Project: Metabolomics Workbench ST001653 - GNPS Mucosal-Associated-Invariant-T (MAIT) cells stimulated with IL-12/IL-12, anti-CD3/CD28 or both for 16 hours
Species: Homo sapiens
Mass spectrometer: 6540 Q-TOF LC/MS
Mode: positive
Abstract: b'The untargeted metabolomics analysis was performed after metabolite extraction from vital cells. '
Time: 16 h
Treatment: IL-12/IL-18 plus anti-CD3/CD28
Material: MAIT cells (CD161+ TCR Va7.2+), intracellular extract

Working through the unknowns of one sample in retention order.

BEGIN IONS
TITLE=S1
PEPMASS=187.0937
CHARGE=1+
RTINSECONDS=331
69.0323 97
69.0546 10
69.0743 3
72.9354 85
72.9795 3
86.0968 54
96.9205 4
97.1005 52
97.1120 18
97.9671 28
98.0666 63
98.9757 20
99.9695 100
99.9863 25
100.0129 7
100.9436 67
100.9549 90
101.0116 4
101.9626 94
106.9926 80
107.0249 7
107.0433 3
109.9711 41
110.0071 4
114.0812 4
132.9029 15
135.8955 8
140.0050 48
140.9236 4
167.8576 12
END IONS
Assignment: No confident formula. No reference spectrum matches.

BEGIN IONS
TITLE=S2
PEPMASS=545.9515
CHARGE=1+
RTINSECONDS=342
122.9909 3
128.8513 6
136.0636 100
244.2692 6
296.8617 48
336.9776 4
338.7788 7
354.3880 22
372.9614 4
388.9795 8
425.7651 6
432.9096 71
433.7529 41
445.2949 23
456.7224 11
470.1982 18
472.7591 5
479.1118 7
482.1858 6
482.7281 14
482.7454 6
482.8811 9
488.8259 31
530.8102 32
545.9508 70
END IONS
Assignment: Reads as inorganic or metal-containing ion.

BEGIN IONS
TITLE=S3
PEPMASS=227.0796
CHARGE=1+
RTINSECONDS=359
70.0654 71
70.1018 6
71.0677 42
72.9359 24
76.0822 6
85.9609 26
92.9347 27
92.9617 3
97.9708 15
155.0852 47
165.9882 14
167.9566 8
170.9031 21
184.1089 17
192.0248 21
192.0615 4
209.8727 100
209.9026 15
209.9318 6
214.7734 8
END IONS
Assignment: Small ions: 155.0852 C12H11+, 70.0654 C4H8N+. Possible markers: 70.0654 (proline immonium). No confident formula. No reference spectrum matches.
